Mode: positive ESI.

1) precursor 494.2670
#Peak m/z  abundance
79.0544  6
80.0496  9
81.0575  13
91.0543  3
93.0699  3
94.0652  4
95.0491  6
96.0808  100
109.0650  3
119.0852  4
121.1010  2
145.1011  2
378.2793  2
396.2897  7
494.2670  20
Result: Ranked ion formulas (unconfirmed): C26H41NO6P+ (score 0.89, explains 94%). Top candidate: [M+H]+ of C26H40NO6P. Under C26H41NO6P+: assigned ions: 396.2897 C26H38NO2+, 96.0808 C6H10N+, 95.0491 C6H7O+, 80.0496 C5H6N+, 79.0544 C6H7+. Eluted at 7.7 min.

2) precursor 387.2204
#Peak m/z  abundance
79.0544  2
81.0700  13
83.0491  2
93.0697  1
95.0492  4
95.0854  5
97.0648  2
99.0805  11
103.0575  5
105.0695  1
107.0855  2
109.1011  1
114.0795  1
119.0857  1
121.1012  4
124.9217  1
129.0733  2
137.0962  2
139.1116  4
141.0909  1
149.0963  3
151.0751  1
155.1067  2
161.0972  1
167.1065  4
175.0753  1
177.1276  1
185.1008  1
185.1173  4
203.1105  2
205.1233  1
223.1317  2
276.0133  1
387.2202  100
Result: Ranked ion formulas (unconfirmed): C20H35O5S+ (score 0.72, explains 97%). Under C20H35O5S+: assigned ions: 205.1233 C13H17O2+, 203.1105 C10H19O2S+, 185.1173 C10H17O3+, 177.1276 C12H17O+, 175.0753 C11H11O2+, 167.1065 C10H15O2+, 155.1067 C9H15O2+, 151.0751 C9H11O2+, 149.0963 C10H13O+, 141.0909 C8H13O2+, 139.1116 C9H15O+, 137.0962 C9H13O+, 129.0733 C7H13S+, 121.1012 C9H13+, 119.0857 C9H11+, 109.1011 C8H13+, 107.0855 C8H11+, 105.0695 C8H9+, 103.0575 C5H11S+, 99.0805 C6H11O+, 97.0648 C6H9O+, 95.0854 C7H11+, 95.0492 C6H7O+, 93.0697 C7H9+, 83.0491 C5H7O+, 81.0700 C6H9+, 79.0544 C6H7+. Eluted at 6.5 min.

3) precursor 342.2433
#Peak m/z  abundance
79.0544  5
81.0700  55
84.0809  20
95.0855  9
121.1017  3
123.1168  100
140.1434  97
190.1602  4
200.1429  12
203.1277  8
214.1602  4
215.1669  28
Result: Ranked ion formulas (unconfirmed): C22H32NO2+ (score 0.76, explains 87%). Top candidate: [M+H]+ of C22H31NO2. Under C22H32NO2+: main product ions: 200.1429 C14H18N+, 140.1434 C9H18N+, 123.1168 C9H15+, 95.0855 C7H11+, 84.0809 C5H10N+, 81.0700 C6H9+, 79.0544 C6H7+. Eluted at 6.4 min.

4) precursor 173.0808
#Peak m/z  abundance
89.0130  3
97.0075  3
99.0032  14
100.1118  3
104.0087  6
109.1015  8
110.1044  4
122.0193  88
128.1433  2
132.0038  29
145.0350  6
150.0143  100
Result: Tentative composition C8H13O4+. This spectrum alone may not be enough to confirm it. Some main peaks are unassigned, so the spectrum may be mixed. Eluted at 6.7 min.

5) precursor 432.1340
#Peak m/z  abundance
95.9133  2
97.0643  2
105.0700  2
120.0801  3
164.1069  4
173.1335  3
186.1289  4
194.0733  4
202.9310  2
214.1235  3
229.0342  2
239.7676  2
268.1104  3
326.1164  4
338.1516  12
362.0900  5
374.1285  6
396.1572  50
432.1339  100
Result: Losses from the precursor: HCl to 396.1572. Low-mass fragments fit 164.1069 C10H14NO+. Eluted at 6.1 min.

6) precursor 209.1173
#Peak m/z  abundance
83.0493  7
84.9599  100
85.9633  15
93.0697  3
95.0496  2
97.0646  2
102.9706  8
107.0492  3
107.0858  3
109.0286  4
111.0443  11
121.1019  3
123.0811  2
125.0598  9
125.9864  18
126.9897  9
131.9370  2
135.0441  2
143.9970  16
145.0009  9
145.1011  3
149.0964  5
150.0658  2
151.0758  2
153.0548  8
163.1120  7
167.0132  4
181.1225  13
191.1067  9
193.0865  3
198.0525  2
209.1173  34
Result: Ion formula C12H17O3+; adduct and structure open. This scan alone may not settle the call. Some main peaks are unassigned, so the spectrum may be mixed. Eluted at 9.2 min.

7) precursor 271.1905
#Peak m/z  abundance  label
79.0543  15  C6H7+
81.0700  24  C6H9+
83.0858  13  C6H11+
91.0544  19  C7H7+
93.0700  37  C7H9+
95.0857  27  C7H11+
97.0652  8  C6H9O+
97.1016  15  C7H13+
105.0700  11  C8H9+
107.0857  25  C8H11+
109.1012  20  C8H13+
111.0804  7  C7H11O+
117.0703  8  C9H9+
119.0855  35  C9H11+
121.1012  31  C9H13+
123.0806  10  C8H11O+
123.1171  14  C9H15+
125.0963  8  C8H13O+
131.0860  8  C10H11+
133.1012  62  C10H13+
135.0808  7  C9H11O+
135.1171  11  C10H15+
137.0963  16  C9H13O+
147.1171  21  C11H15+
149.1333  7  C11H17+
151.1122  17  C10H15O+
157.1012  8  C12H13+
161.1328  11  C12H17+
165.1641  11  C12H21+
189.1640  69  C14H21+ (CH6O4 lost)
199.1484  23  C15H19+ (H8O4 lost)
207.1743  28  C14H23O+ (CH2O2 + H2O lost)
217.1592  20  C15H21O+ (3 H2O lost)
235.1695  59  C15H23O2+ (2 H2O lost)
253.1799  17  C15H25O3+ (H2O lost)
271.1911  100  C15H27O4+ precursor
Result: Ion C15H27O4+, likely [M+H]+ of C15H26O4; structure open. Eluted at 9.4 min.

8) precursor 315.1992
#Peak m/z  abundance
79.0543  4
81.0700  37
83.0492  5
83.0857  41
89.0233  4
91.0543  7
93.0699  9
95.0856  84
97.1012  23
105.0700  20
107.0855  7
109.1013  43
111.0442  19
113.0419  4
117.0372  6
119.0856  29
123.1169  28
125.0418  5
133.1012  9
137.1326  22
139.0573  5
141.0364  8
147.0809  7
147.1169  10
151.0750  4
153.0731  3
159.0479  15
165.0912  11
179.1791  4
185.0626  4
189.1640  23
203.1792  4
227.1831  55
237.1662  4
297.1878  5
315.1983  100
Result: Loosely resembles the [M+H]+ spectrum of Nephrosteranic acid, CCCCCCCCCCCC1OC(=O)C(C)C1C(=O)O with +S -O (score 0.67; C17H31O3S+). Ranked ion formulas (unconfirmed): C17H31O3S+ (score 0.40, explains 97%). Low-mass fragments fit 137.1326 C10H17+, 123.1169 C9H15+, 111.0442 C6H7O2+, 109.1013 C8H13+, 107.0855 C8H11+, 105.0700 C8H9+, 97.1012 C7H13+, 95.0856 C7H11+, 93.0699 C7H9+, 91.0543 C7H7+, 89.0233 C3H5O3+, 83.0857 C6H11+, 83.0492 C5H7O+, 81.0700 C6H9+. Eluted at 5.8 min.

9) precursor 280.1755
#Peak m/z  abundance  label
91.0754  51  C4H11O2+
101.0235  47  C4H5O3+
119.0338  7  C4H7O4+
159.0656  55
173.0809  100
191.0915  68  C8H15O5+ (C4H11NO lost)
214.7896  4
219.0571  17
220.0608  30
231.1223  6  C11H19O5+ (CH7NO lost)
263.1491  74  C12H23O6+ (NH3 lost)
Result: Ion C12H26NO6+, likely [M+NH4]+ of C12H22O6; structure open. Eluted at 6.7 min.
Possible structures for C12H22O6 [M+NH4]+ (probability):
- 0.15 bis(2-methoxypropyl) butanedioate, COC(C)COC(=O)CCC(=O)OCC(C)OC
- 0.13 bis(3-methoxypropyl) butanedioate, COCCCOC(=O)CCC(=O)OCCCOC (in silico)
- 0.03 bis(2-methoxypropyl) 2-methylpropanedioate, COC(C)COC(=O)C(C)C(=O)OCC(C)OC
- 0.03 bis(1-methoxypropan-2-yl) butanedioate, COCC(C)OC(=O)CCC(=O)OC(C)COC (in silico)
- 0.66 something else

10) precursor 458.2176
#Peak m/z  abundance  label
178.0505  14  C9H8NO3+
202.0357  7  C7H8NO6+
222.0401  26  C10H8NO5+
228.1496  6
367.7679  6
387.8726  6
440.2070  75  C25H30NO6+ (H2O lost)
458.2170  100  C25H32NO7+ precursor
Result: Tentative composition C25H32NO7+. Eluted at 6.3 min.
Possible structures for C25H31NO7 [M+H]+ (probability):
- 0.12 COc1ccc2c(c1)C13CCN(CC4CC4)C(C2)C1(O)CC(CC(=O)O)(CC(=O)O)C(=O)C3
- 0.88 something else

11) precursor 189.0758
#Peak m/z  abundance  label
88.9531  3
99.0077  100  C4H3O3+ (C4H10O2 lost)
109.0189  4
117.0180  12  C4H5O4+ (C4H8O lost)
128.0491  7
129.0366  4
148.0191  5
157.0513  4
166.0297  6
171.1205  4
Result: Ion C8H13O5+, likely [M+H]+ of C8H12O5; structure open. Eluted at 6.8 min.

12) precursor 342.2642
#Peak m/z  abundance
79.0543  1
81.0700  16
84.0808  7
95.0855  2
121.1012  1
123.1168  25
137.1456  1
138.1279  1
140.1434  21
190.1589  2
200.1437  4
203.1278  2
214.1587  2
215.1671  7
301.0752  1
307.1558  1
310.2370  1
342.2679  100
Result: Ranked ion formulas (unconfirmed): C19H36NO4+ (score 0.77, explains 69%). Under C19H36NO4+: main product ions: 310.2370 C18H32NO3+, 203.1278 C10H19O4+, 140.1434 C9H18N+, 123.1168 C9H15+, 95.0855 C7H11+, 84.0808 C5H10N+, 81.0700 C6H9+, 79.0543 C6H7+. Eluted at 6.3 min.

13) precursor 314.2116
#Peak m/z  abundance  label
146.0970  1
186.1285  1
187.1352  3
200.1434  19  C14H18N+
212.1433  1
214.1591  6  C15H20N+
215.1671  35  C15H21N+•
270.2217  9  C19H28N+ (CO2 lost)
314.2119  100  C20H28NO2+ precursor
Result: Ion formula C20H28NO2+; adduct and structure open. This scan alone may not settle the call. Eluted at 6.1 min.

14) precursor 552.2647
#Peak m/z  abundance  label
87.0442  62  C4H7O2+
96.0134  5
105.0545  10  C4H9O3+
155.0703  100  C8H11O3+
173.0811  21  C8H13O4+
191.0910  8  C8H15O5+
241.1069  7  C12H17O5+
259.1182  12  C12H19O6+
260.0616  4
277.1275  7  C12H21O7+
526.6635  5
Result: [M+NH4]+ of C24H38O13, probably CC(O)CC(=O)OC(C)CC(=O)OC(C)CC(=O)OC(C)CC(=O)OC(C)CC(=O)OC(C)CC(=O)O. Class: Carboxylic acids and derivatives. Eluted at 8.1 min.
Possible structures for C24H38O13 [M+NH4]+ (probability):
- 0.76 CC(O)CC(=O)OC(C)CC(=O)OC(C)CC(=O)OC(C)CC(=O)OC(C)CC(=O)OC(C)CC(=O)O
- 0.24 something else

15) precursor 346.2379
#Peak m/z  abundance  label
86.0601  14  C4H8NO+
87.9262  1
93.0697  1  C7H9+
105.0701  7  C8H9+
107.0855  1  C8H11+
114.0230  1
119.0861  1  C9H11+
131.0862  2  C10H11+
138.0921  1  C8H12NO+
145.1010  1  C11H13+
176.1071  5  C11H14NO+
183.1157  2
221.1930  1
243.1738  1  C17H23O+
302.2122  4  C19H28NO2+ (C2H4O lost)
335.2539  1
346.2379  100  C21H32NO3+ precursor
Result: Tentative composition C21H32NO3+. Another ion of the same compound would help confirm this. Eluted at 6.1 min.

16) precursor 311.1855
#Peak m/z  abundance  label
111.0441  5  C6H7O2+
125.0598  2
153.0547  11  C8H9O3+
181.0496  5  C9H9O4+
181.1224  6  C11H17O2+
191.1067  6  C12H15O2+
209.1175  100  C12H17O3+
237.1125  60  C13H17O4+ (C4H10O lost)
255.1226  7  C13H19O5+ (C4H8 lost)
293.1758  4  C17H25O4+ (H2O lost)
Result: Ion C17H27O5+, likely [M+H]+ of C17H26O5; structure open. Eluted at 9.2 min.

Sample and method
Source given for the study: environmental samples
Acquired on: Q Exactive
Study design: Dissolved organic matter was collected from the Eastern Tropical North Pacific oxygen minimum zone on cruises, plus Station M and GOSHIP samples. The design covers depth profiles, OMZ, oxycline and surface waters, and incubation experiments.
Sample: material: dissolved organic matter from seawater (PPL extract); method: C18 reverse phase, Q Exactive, positive ESI; setting: oxycline; extract: solid phase extraction (PPL), methanol
Project: Lab ETNP 2017 and 2018
MassIVE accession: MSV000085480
